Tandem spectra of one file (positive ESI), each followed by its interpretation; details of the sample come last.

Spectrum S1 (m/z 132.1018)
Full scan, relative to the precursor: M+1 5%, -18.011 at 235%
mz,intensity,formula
70.0650,10,C4H8N+
71.0490,4,C4H7O+
72.0448,1,C3H6NO+
86.0598,2,C4H8NO+
86.0963,2,C5H12N+
88.0754,5,C4H10NO+
90.0549,2,C3H8NO2+
96.0806,6,C6H10N+
114.0912,18,C6H12NO+
132.1017,100,C6H14NO2+ (precursor)
Call: [M+H]+ of C6H13NO2; probably 4-(2-Hydroxyethyl)morpholine, OCCN1CCOCC1 or a near isomer. Confidence 0.72. Eluted at 8.2 min. CE 40.
Ranked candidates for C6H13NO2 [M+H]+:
- 4-(2-Hydroxyethyl)morpholine, OCCN1CCOCC1: 0.37
- not listed: 0.63

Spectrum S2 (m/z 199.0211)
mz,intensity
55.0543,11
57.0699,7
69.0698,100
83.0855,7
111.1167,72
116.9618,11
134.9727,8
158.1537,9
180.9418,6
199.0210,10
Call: Composition C6H8NaO6+; not identified further. This ion alone may not settle the call. Much of the strong signal is not assigned to this ion. The spectrum may be mixed. Eluted at 8.3 min. CE 40.

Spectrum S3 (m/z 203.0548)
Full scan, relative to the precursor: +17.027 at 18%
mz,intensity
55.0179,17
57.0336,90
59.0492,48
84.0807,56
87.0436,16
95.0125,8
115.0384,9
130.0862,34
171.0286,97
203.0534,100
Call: Precursor loses CH4O to 171.0286. Small ions: 171.0286 C7H7O5+, 115.0384 C5H7O3+, 95.0125 C5H3O2+, 87.0436 C4H7O2+, 59.0492 C3H7O+, 57.0336 C3H5O+, 55.0179 C3H3O+. Eluted at 8.3 min. CE 40.

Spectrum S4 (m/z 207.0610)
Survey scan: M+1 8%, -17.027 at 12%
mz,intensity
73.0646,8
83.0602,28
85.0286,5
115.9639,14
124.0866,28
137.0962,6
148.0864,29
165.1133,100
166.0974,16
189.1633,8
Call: Tentative composition C6H11N2O6+. Much of the strong signal is not assigned to this ion. Eluted at 8.3 min. CE 40.

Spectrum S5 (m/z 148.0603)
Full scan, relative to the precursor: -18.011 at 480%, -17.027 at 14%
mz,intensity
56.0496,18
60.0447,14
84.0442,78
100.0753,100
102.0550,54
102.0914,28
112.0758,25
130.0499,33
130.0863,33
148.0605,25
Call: Composition C5H10NO4+; not identified further. Eluted at 8.2 min. CE 40.

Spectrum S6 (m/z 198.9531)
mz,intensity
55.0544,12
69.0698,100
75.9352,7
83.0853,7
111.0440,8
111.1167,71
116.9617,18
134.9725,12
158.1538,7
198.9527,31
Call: Tentative composition CH6NaO6P2+. This ion alone may not settle the call. Much of the strong signal is not assigned to this ion. The spectrum may be mixed. Eluted at 8.2 min. CE 40.

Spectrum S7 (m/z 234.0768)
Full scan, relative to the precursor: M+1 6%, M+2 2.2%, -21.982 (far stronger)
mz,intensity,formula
111.0437,7,C6H7O2+
112.0733,15,C4H11NNaO+
144.9928,69,C3H6NaO3S+
155.0703,7,
173.0806,9,
217.1066,27,
234.0767,100,C7H17NNaO4S+ (precursor)
Call: Likely formula C7H17NO4S ([M+Na]+, ion C7H17NNaO4S+). Likely class: Organic sulfonic acids and derivatives. Confidence 0.75. Eluted at 8.3 min. CE 40.
Ranked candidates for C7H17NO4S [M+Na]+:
- C[N+](C)(CCO)CCCS(=O)(=O)[O-]: 0.35
- not listed: 0.65

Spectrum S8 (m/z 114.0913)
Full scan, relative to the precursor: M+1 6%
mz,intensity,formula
55.0545,14,C4H7+
57.0336,13,C3H5O+
69.0698,100,C5H9+
70.0731,32,
72.0806,34,C4H10N+
73.0646,26,C4H9O+
80.0572,59,
97.0648,50,C6H9O+
97.0841,39,
98.0956,14,
Call: Likely formula C6H11NO ([M+H]+, ion C6H12NO+). Confidence 0.85. Eluted at 8.3 min. CE 40.

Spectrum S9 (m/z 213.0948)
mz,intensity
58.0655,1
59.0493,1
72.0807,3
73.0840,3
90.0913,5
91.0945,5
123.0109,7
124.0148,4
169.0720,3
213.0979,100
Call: Small ions: 90.0913 C4H12NO+, 59.0493 C3H7O+, 58.0655 C3H8N+. The spectrum may be mixed. Eluted at 8.3 min. CE 40.

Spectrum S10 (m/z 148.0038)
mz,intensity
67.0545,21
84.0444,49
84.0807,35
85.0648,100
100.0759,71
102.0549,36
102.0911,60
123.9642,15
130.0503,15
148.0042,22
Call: Composition C2H7NNaO3S+; not identified further. This ion alone may not settle the call. Much of the strong signal is not assigned to this ion. The spectrum may be mixed. Eluted at 8.3 min. CE 40.

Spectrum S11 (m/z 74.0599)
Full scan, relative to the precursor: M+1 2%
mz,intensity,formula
56.0496,61,C3H6N+
57.0336,28,C3H5O+
74.0599,100,C3H8NO+ (precursor)
Call: Likely formula C3H7NO ([M+H]+, ion C3H8NO+). Confidence 0.71. Eluted at 8.3 min. CE 40.
Ranked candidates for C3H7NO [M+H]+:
- Propanamide, CCC(N)=O: 0.18
- 2-aminoprop-2-en-1-ol, C=C(N)CO: 0.11
- Aminoacetone, CC(=O)CN: 0.09
- N-Methylacetamide, CNC(C)=O: 0.09
- 3-aminoprop-2-en-1-ol, NC=CCO: 0.06
- not listed: 0.47

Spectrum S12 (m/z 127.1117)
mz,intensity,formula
55.0546,24,C4H7+
69.0697,16,C5H9+
73.0647,24,C4H9O+
79.0539,15,C6H7+
81.0334,31,
81.0697,100,C6H9+
109.0284,26,
109.0644,65,
109.1011,26,C8H13+
127.1115,20,C8H15O+ (precursor)
Call: Likely formula C8H14O ([M+H]+, ion C8H15O+). Confidence 0.86. The spectrum may be mixed. Eluted at 8.3 min. CE 40.

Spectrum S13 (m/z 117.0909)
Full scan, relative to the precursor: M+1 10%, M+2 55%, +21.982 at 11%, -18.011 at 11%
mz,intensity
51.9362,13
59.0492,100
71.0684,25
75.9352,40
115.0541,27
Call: Composition C6H13O2+; not identified further. Eluted at 8.2 min. CE 40.

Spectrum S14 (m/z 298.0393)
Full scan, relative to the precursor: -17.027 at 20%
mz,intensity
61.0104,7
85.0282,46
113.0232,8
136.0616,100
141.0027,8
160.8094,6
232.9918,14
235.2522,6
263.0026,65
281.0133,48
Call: Precursor loses NH3 to 281.0133, H2O + NH3 to 263.0026. Small ions: 113.0232 C5H5O3+, 85.0282 C4H5O2+. Eluted at 8.3 min. CE 40.

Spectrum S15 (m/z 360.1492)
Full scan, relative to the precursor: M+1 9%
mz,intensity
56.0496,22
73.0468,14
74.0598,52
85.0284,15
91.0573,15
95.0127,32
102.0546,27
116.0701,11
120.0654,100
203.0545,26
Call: Small ions: 120.0654 C4H10NO3+, 116.0701 C5H10NO2+, 102.0546 C4H8NO2+, 95.0127 C5H3O2+, 85.0284 C4H5O2+, 74.0598 C3H8NO+, 56.0496 C3H6N+. Eluted at 8.3 min. CE 40.

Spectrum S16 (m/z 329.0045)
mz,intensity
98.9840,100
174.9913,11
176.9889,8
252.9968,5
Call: Tentative composition C9H19Cl3O4P+. What was isolated is the M+2 isotope of that ion. Confidence 0.51. Eluted at 8.2 min. CE 40.

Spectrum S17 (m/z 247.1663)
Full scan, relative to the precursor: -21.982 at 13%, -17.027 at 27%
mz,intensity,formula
84.0807,8,C5H10N+
124.0868,100,C6H10N3+
Call: Tentative composition C12H19N6+. Confidence 0.74. Eluted at 8.3 min. CE 40.

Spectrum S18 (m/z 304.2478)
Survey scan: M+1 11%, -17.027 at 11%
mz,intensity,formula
57.2013,5,
69.0699,73,C5H9+
84.2425,5,
111.1166,100,C8H15+
115.2594,6,
138.5434,5,
199.1691,36,C12H23O2+
Call: [M+NH4]+ of C16H30O4; probably 2,2,4-Trimethyl-1,3-pentadienol diisobutyrate, CC(C)C(=O)OCC(C)(C)C(OC(=O)C(C)C)C(C)C or a near isomer. Likely class: Carboxylic acids and derivatives. Confidence 0.83. Eluted at 8.2 min. CE 40.
Ranked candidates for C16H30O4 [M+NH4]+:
- 2,2,4-Trimethyl-1,3-pentadienol diisobutyrate, CC(C)C(=O)OCC(C)(C)C(OC(=O)C(C)C)C(C)C: 0.45
- not listed: 0.55

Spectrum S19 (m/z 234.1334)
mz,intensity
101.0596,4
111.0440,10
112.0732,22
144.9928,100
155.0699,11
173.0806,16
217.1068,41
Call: Composition C10H20NO5+; not identified further. The spectrum may be mixed. Eluted at 8.3 min. CE 40.

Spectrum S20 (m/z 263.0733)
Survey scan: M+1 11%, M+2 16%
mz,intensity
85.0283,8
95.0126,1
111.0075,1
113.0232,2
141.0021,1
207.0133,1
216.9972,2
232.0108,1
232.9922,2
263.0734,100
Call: Candidate ion formulas, none certain: C14H15O3S+ 0.46. Small ions: 113.0232 C5H5O3+, 111.0075 C5H3O3+, 95.0126 C5H3O2+, 85.0283 C4H5O2+. Eluted at 8.4 min. CE 40.

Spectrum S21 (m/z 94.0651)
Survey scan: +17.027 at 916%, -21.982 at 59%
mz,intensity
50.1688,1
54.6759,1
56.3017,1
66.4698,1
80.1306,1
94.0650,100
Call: Tentative composition C6H8N+. This ion alone may not settle the call. Eluted at 8.2 min. CE 40.

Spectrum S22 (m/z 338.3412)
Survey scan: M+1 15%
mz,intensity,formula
55.0543,11,C4H7+
57.0700,19,C4H9+
69.0697,34,C5H9+
83.0853,26,C6H11+
93.0696,13,C7H9+
95.0856,12,C7H11+
97.1010,13,C7H13+
229.2178,32,
321.3157,19,C22H41O+
338.3403,100,C22H44NO+ (precursor)
Call: A weak lead: FA 22:1 amide, C22H43NO, [M+H]+. Confidence 0.60. Eluted at 8.2 min. CE 40.

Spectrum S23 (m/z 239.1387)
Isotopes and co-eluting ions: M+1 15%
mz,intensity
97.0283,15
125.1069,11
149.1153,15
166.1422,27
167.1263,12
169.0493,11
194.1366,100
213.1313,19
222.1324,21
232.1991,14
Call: Tentative composition C12H19N2O3+. This spectrum alone may not be enough to confirm it. Much of the strong signal is not assigned to this ion. Eluted at 8.2 min. CE 40.

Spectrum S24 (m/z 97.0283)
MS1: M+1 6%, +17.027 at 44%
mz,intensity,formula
55.0544,3,
69.0336,10,C4H5O+
69.0696,3,
71.0129,12,C3H3O2+
71.0166,2,
79.0544,3,
97.0283,100,C5H5O2+ (precursor)
Call: Likely formula C5H4O2 ([M+H]+, ion C5H5O2+). Confidence 0.84. Eluted at 8.2 min. CE 40.
Ranked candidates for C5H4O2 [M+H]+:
- 4-Pyrone, O=c1ccocc1: 0.14
- 2,5-dioxabicyclo[4.1.0]hepta-1(6),3-diene, C1=COC2=C(C2)O1: 0.05
- not listed: 0.81

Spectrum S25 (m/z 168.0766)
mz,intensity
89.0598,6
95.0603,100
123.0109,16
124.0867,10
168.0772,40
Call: Candidate ion formulas, none certain: C7H10N3O2+ 0.89. Top candidate: [M+H]+ of C7H9N3O2. Under C7H10N3O2+: fragments: 124.0867 C6H10N3+, 95.0603 C5H7N2+. Precursor loses CO2 to 124.0867. Eluted at 8.3 min. CE 40.

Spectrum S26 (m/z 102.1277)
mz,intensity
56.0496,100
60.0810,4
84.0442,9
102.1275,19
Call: Composition C6H16N+; not identified further. The spectrum may be mixed. Eluted at 8.3 min. CE 40.

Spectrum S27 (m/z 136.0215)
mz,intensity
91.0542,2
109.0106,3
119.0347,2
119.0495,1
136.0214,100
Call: Composition C7H6NS+; not identified further. The spectrum may be mixed. Eluted at 8.3 min. CE 40.

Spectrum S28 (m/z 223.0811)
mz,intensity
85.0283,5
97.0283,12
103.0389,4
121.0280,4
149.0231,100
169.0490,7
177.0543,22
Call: Likely formula C8H14O7 ([M+H]+, ion C8H15O7+). The spectrum may be mixed. Eluted at 8.3 min. CE 40.

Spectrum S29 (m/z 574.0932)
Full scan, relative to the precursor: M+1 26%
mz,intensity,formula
97.0281,14,C5H5O2+
136.0617,100,C5H6N5+
348.0711,9,
428.0378,12,C12H18N2O11P2+•
Call: Likely formula C16H25N5O14P2 ([M+H]+, ion C16H26N5O14P2+). Likely class: Purine nucleotides. Confidence 1.00. Eluted at 8.3 min. CE 40.
Ranked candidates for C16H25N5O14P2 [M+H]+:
- CC1OC(OP(=O)(O)OP(=O)(O)OCC2OC(n3cnc4c(N)ncnc43)C(O)C2O)C(O)C(O)C1O: 0.17
- CC(OP(=O)(OCC1OC(n2cnc3c(N)ncnc32)C(O)C1O)OP(=O)(O)O)C(O)C(O)C(O)C=O: 0.04
- not listed: 0.79

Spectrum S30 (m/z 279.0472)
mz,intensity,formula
57.0699,9,C4H9+
149.0232,100,C8H5O3+
279.0479,8,C11H12NaO7+ (precursor)
Call: Tentative composition C11H12NaO7+. This ion alone may not settle the call. Confidence 0.75. The spectrum may be mixed. Eluted at 8.3 min. CE 40.

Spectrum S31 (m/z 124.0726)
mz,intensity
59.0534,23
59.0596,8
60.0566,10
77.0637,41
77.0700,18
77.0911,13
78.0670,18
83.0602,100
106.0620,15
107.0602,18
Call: Small ions: 83.0602 C4H7N2+. The spectrum may be mixed. Eluted at 8.3 min. CE 40.

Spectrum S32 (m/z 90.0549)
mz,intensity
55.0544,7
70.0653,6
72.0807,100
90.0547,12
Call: Composition C3H8NO2+; not identified further. Much of the strong signal is not assigned to this ion. Eluted at 8.2 min. CE 40.

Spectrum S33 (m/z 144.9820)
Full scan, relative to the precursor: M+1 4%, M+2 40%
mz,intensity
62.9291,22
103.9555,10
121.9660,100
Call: Likely inorganic or metal-containing ion. Confidence 0.80. Eluted at 8.3 min. CE 40.

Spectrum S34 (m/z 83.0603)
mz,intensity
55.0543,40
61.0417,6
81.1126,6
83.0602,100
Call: Composition C4H7N2+; not identified further. Eluted at 8.3 min. CE 40.

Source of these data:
Instrument: Thermo Q Exactive HF-X Orbitrap
Study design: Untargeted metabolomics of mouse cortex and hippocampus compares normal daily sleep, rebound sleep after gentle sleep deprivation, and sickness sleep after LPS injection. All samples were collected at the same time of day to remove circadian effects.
This injection: run type: pooled QC; method: data-dependent MS/MS, positive mode; chromatography: HILIC; SeQuant ZIC- pHILIC (150 x 2.1mm,5um); material: Brain
Project: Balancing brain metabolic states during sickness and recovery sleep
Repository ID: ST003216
